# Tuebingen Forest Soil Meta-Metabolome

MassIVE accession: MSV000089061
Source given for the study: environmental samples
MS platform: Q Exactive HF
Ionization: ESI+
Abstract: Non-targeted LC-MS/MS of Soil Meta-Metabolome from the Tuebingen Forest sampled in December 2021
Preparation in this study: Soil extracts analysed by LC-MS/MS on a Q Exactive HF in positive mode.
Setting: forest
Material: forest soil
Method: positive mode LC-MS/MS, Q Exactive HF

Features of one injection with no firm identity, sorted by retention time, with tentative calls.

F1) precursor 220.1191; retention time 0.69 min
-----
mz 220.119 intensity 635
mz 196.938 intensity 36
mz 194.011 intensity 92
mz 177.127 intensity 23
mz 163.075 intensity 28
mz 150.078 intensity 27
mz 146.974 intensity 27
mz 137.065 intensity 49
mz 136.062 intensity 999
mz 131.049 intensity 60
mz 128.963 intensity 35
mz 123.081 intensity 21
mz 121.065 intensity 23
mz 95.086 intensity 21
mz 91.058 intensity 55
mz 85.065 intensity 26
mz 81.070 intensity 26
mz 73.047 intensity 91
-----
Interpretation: Tentative composition C10H14N5O+. This spectrum alone may not be enough to confirm it. Confidence 0.76.
Structure candidates for C10H13N5O [M+H]+, most likely first: Zeatin, CC(=CCNc1nc[nH]c2ncnc1-2)CO, p=48% | 3-ethyl-1-(7H-purin-6-yl)azetidin-3-ol, CCC1(O)CN(c2ncnc3nc[nH]c23)C1, p=9% | something else, p=43%

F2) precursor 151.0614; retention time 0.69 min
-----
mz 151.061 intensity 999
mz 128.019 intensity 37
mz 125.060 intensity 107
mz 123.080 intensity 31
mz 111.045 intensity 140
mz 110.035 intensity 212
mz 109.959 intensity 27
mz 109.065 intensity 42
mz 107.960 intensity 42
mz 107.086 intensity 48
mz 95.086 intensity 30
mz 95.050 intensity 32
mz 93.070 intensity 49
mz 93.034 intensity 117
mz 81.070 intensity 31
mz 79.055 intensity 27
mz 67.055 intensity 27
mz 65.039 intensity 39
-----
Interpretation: Tentative composition C6H7N4O+.

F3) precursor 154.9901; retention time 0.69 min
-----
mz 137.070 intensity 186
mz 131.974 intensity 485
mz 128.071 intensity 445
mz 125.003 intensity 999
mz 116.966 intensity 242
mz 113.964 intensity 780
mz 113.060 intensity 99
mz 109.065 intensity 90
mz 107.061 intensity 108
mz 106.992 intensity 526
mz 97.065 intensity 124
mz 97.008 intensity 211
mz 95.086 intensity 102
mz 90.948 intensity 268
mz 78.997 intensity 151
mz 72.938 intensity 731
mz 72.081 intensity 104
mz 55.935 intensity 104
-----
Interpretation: Probably not a sample metabolite as such: iron adduct ion, FeC4H7N2O+. Confidence 0.90.

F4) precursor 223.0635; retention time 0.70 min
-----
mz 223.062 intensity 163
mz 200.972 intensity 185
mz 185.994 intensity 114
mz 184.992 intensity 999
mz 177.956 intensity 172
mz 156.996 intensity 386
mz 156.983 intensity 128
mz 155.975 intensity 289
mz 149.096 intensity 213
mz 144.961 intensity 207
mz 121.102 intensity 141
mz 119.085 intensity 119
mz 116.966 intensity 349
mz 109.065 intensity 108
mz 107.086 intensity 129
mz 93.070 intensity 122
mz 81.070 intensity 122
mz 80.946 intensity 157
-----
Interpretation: By mass alone: 119.085 C9H11+, 109.065 C7H9O+, 107.086 C8H11+, 93.070 C7H9+, 81.070 C6H9+.

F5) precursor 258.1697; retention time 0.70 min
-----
mz 243.210 intensity 61
mz 234.951 intensity 43
mz 229.118 intensity 71
mz 224.025 intensity 45
mz 211.107 intensity 86
mz 202.158 intensity 51
mz 200.092 intensity 44 <C9H14NO4+ (C4H10 lost)>
mz 160.112 intensity 54 <C11H14N+ (C2H10O4 lost)>
mz 136.061 intensity 95
mz 133.101 intensity 37
mz 119.085 intensity 38
mz 109.101 intensity 37
mz 105.070 intensity 42 <C8H9+>
mz 95.086 intensity 49 <C7H11+>
mz 85.065 intensity 37
mz 75.100 intensity 60
mz 74.097 intensity 999
mz 57.071 intensity 135 <C4H9+>
-----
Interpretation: Tentative composition C13H24NO4+. Confidence 0.85.

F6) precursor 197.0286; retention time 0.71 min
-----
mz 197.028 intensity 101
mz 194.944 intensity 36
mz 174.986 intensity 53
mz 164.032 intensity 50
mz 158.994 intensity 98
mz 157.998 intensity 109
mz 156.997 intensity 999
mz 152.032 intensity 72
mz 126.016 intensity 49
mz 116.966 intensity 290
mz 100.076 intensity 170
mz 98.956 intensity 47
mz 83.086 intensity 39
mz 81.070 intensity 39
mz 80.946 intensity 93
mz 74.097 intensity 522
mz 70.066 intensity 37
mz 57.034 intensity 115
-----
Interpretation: Reads as inorganic or metal-containing ion. A better scan would help confirm this. Confidence 0.78.

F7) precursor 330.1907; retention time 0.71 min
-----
mz 285.183 intensity 37
mz 269.190 intensity 34
mz 243.137 intensity 31
mz 220.194 intensity 76
mz 203.106 intensity 143 <C13H15O2+>
mz 188.118 intensity 27
mz 179.069 intensity 51
mz 165.090 intensity 34
mz 161.095 intensity 42 <C11H13O+>
mz 153.860 intensity 31
mz 147.044 intensity 105 <C9H7O2+>
mz 137.060 intensity 122 <C8H9O2+>
mz 136.062 intensity 999
mz 135.117 intensity 30
mz 107.050 intensity 32
mz 94.909 intensity 31
mz 74.097 intensity 870 <C4H12N+>
mz 57.070 intensity 70 <C4H9+>
-----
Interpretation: Ion formula C16H28NO6+; adduct and structure open. This ion alone may not settle the call. Confidence 0.95.

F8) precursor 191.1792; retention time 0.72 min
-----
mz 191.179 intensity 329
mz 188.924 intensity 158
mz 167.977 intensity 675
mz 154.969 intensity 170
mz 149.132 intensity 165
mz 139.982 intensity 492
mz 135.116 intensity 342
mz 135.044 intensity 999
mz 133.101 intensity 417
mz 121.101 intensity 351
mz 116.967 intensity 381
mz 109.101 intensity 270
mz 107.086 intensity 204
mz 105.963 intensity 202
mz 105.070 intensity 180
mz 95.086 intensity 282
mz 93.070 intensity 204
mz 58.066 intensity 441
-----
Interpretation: Tentative composition C14H23+. Some main peaks are unassigned, so the spectrum may be mixed.

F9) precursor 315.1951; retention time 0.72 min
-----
mz 315.195 intensity 265 <C20H27O3+ (precursor)>
mz 299.200 intensity 71
mz 271.205 intensity 115 <C19H27O+ (CO2 lost)>
mz 269.189 intensity 120 <C19H25O+ (CH2O2 lost)>
mz 227.142 intensity 90
mz 222.986 intensity 109
mz 213.128 intensity 104 <C15H17O+>
mz 211.148 intensity 76 <C16H19+>
mz 188.116 intensity 68
mz 187.112 intensity 665 <C13H15O+>
mz 187.076 intensity 244 <C12H11O2+>
mz 161.012 intensity 115
mz 149.096 intensity 162 <C10H13O+>
mz 147.081 intensity 118 <C10H11O+>
mz 143.001 intensity 75
mz 136.062 intensity 347
mz 74.097 intensity 999
mz 57.071 intensity 114 <C4H9+>
-----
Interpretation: Likely formula C20H26O3 ([M+H]+, ion C20H27O3+). Confidence 0.81.
Structure candidates for C20H26O3 [M+H]+, most likely first: CC(C)c1ccc2c(c1)C(=O)CC1C(C)(C(=O)O)CCCC21C, p=10% | CC(C)c1ccc2c(c1)C(=O)CC1C(C)(OC=O)CCCC21C, p=4% | something else, p=86%

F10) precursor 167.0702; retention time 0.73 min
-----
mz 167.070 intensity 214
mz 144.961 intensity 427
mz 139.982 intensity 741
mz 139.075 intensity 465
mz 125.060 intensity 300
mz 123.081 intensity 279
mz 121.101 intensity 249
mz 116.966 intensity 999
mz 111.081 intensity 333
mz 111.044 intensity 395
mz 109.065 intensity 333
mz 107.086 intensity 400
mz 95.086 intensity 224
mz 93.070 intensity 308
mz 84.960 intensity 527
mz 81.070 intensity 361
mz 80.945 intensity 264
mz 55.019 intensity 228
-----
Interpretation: Precursor loses CO to 139.075, C2H2O to 125.060, C2H2O3 to 93.070, C3H2O3 to 81.070. By mass alone: 139.075 C8H11O2+, 125.060 C7H9O2+, 123.081 C8H11O+, 111.081 C7H11O+, 111.044 C6H7O2+, 109.065 C7H9O+, 107.086 C8H11+, 95.086 C7H11+, 93.070 C7H9+, 81.070 C6H9+.

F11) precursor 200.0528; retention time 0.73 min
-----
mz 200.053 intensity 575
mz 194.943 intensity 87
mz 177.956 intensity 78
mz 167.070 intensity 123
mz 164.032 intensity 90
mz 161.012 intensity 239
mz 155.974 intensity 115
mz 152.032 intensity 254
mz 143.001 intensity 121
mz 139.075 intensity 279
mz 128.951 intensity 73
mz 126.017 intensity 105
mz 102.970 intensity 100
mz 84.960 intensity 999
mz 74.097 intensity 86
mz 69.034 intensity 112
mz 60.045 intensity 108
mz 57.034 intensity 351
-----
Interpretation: By mass alone: 69.034 C4H5O+.

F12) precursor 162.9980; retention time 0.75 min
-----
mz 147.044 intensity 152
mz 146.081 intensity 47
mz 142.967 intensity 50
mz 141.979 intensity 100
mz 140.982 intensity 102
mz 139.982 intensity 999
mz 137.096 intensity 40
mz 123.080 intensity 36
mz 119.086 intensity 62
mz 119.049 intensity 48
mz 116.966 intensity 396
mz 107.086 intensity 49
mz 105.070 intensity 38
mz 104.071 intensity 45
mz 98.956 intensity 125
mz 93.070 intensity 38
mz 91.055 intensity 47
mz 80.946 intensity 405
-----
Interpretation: Reads as inorganic or metal-containing ion. Confidence 0.80.

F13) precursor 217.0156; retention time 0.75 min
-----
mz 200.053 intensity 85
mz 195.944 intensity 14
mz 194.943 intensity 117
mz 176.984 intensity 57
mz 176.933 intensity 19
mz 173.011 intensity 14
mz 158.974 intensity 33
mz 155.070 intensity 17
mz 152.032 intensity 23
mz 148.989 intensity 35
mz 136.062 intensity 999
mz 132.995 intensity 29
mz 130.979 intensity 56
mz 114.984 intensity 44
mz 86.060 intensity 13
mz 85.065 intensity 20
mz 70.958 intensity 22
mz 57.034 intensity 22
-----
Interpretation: Probably not a sample metabolite as such: iron adduct ion, FeC7H13O4+. A better scan would help confirm this. Confidence 0.90.

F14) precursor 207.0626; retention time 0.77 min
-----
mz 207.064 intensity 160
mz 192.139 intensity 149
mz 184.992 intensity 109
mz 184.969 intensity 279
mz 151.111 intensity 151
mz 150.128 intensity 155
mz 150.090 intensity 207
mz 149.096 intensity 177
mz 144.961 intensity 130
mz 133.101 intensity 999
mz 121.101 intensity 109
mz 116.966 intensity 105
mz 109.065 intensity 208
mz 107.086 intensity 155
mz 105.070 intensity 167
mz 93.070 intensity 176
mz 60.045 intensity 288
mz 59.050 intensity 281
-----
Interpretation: Tentative composition C9H12NaO4+. This ion alone may not settle the call. Some main peaks are unassigned, so the spectrum may be mixed.

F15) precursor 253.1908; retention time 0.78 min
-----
mz 211.149 intensity 103
mz 194.154 intensity 455 <C12H20NO+ (C2H5NO lost)>
mz 178.130 intensity 147
mz 177.127 intensity 999 <C12H17O+ (C2H8N2O lost)>
mz 173.133 intensity 137
mz 159.117 intensity 106
mz 156.998 intensity 109
mz 133.101 intensity 110
mz 131.086 intensity 113
mz 109.102 intensity 168 <C8H13+>
mz 95.086 intensity 225 <C7H11+>
mz 93.070 intensity 141 <C7H9+>
mz 83.086 intensity 140 <C6H11+>
mz 81.070 intensity 160 <C6H9+>
mz 74.097 intensity 120 <C4H12N+>
mz 69.070 intensity 208 <C5H9+>
mz 60.045 intensity 96 <C2H6NO+>
mz 57.071 intensity 250 <C4H9+>
-----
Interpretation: Tentative composition C14H25N2O2+. This ion alone may not settle the call. Confidence 0.81.

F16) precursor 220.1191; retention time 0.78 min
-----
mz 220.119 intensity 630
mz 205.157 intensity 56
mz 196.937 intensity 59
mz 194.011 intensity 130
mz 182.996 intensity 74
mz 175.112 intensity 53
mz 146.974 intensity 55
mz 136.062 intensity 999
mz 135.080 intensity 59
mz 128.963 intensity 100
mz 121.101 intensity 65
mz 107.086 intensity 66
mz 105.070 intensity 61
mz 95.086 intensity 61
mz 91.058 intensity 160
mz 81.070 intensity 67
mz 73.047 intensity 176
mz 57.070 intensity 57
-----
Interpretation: By mass alone: 95.086 C7H11+, 81.070 C6H9+.

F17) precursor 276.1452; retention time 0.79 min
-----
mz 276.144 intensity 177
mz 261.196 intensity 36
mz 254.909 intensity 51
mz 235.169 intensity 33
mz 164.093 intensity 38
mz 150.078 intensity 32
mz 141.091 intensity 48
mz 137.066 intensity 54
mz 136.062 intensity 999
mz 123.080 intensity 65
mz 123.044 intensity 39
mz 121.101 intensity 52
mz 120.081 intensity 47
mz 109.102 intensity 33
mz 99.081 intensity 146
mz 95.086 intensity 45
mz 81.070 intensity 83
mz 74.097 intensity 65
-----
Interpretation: By mass alone: 123.080 C8H11O+, 99.081 C6H11O+, 81.070 C6H9+, 74.097 C4H12N+.

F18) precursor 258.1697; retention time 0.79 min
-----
mz 243.211 intensity 38
mz 229.118 intensity 36
mz 223.781 intensity 38
mz 211.108 intensity 50
mz 202.159 intensity 56
mz 200.092 intensity 44 <C9H14NO4+ (C4H10 lost)>
mz 194.943 intensity 31
mz 160.112 intensity 134 <C11H14N+ (C2H10O4 lost)>
mz 159.117 intensity 32
mz 136.062 intensity 58
mz 121.101 intensity 32
mz 114.092 intensity 52
mz 109.101 intensity 32
mz 107.086 intensity 33
mz 93.070 intensity 37
mz 75.100 intensity 53
mz 74.097 intensity 999
mz 57.071 intensity 100 <C4H9+>
-----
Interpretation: Tentative composition C13H24NO4+. Confidence 0.85.

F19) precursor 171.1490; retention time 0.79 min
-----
mz 171.149 intensity 796 <C9H19N2O+ (precursor)>
mz 149.941 intensity 317
mz 148.977 intensity 202
mz 146.081 intensity 390
mz 132.081 intensity 121
mz 132.065 intensity 130
mz 131.930 intensity 210
mz 131.086 intensity 95
mz 130.967 intensity 99
mz 107.950 intensity 74
mz 105.055 intensity 76
mz 90.904 intensity 154
mz 89.940 intensity 92
mz 89.071 intensity 999 <C3H9N2O+ (C6H10 lost)>
mz 83.086 intensity 237 <C6H11+ (C3H8N2O lost)>
mz 72.045 intensity 950 <C3H6NO+ (C6H13N lost)>
mz 57.034 intensity 730 <C3H5O+>
mz 55.055 intensity 145 <C4H7+>
-----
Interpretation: Likely formula C9H18N2O ([M+H]+, ion C9H19N2O+). Confidence 0.81.

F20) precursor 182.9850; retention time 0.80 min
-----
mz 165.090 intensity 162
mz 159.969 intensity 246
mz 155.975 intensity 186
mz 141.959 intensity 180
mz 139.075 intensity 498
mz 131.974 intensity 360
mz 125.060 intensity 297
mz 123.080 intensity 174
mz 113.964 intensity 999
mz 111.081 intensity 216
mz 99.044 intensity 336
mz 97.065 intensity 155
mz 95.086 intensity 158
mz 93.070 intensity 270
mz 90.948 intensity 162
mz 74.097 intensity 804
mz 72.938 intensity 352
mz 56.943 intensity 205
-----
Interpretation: Probably not a sample metabolite as such: iron adduct ion, FeC5H7N2O2+. A better scan would help confirm this. Confidence 0.92.

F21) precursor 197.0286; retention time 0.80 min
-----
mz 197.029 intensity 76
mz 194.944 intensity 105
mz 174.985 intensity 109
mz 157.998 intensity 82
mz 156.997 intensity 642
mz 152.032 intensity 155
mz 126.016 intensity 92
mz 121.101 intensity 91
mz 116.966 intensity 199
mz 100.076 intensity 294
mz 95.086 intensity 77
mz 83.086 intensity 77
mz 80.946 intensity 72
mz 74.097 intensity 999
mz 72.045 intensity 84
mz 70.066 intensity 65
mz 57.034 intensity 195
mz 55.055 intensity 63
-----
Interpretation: Reads as inorganic or metal-containing ion. A better scan would help confirm this. Confidence 0.78.

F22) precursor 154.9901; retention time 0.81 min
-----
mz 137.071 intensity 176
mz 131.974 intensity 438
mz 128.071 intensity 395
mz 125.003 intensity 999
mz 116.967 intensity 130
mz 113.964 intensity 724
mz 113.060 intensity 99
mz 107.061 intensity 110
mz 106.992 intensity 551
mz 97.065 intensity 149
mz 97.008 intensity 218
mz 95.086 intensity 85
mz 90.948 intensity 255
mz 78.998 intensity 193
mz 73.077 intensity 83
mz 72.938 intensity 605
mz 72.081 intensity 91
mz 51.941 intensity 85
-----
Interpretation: Probably not a sample metabolite as such: iron adduct ion, FeC4H7N2O+. Confidence 0.90.

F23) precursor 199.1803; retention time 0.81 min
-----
mz 199.180 intensity 228 <C11H23N2O+ (precursor)>
mz 194.943 intensity 90
mz 185.081 intensity 64
mz 177.956 intensity 79
mz 167.070 intensity 92
mz 164.031 intensity 94
mz 155.974 intensity 62
mz 152.032 intensity 165
mz 139.075 intensity 257
mz 128.950 intensity 58
mz 126.016 intensity 117
mz 100.076 intensity 285 <C5H10NO+ (C6H13N lost)>
mz 93.070 intensity 78 <C7H9+>
mz 84.960 intensity 190
mz 83.086 intensity 93 <C6H11+>
mz 74.097 intensity 999 <C4H12N+>
mz 72.045 intensity 70 <C3H6NO+>
mz 57.034 intensity 226 <C3H5O+>
-----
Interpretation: Tentative composition C11H23N2O+. Confidence 0.64.
Structure candidates for C11H22N2O [M+H]+, most likely first: 3-cyclohexyl-1,1-diethylurea, CCN(CC)C(=O)NC1CCCCC1, p=15% | something else, p=85%

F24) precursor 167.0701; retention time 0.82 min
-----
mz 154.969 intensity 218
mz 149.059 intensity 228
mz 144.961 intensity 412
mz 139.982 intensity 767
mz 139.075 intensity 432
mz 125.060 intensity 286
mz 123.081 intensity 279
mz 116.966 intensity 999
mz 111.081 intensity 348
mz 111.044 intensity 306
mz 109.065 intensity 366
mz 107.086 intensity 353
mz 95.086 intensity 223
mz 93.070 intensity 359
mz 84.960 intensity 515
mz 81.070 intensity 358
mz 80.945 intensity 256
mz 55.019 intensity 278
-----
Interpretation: Precursor loses CO to 139.075, C2H2O to 125.060, C2H2O3 to 93.070, C3H2O3 to 81.070. By mass alone: 139.075 C8H11O2+, 125.060 C7H9O2+, 123.081 C8H11O+, 111.081 C7H11O+, 111.044 C6H7O2+, 109.065 C7H9O+, 107.086 C8H11+, 95.086 C7H11+, 93.070 C7H9+, 81.070 C6H9+.

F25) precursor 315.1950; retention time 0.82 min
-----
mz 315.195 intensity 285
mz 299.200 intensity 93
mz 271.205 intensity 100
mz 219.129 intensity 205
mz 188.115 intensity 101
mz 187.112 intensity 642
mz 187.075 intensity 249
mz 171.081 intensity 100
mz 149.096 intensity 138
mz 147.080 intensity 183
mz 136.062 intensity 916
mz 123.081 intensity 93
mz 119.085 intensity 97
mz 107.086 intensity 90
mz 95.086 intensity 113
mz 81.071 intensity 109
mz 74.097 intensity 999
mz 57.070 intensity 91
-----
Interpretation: Likely formula C20H26O3 ([M+H]+, ion C20H27O3+). Some main peaks are unassigned, so the spectrum may be mixed.
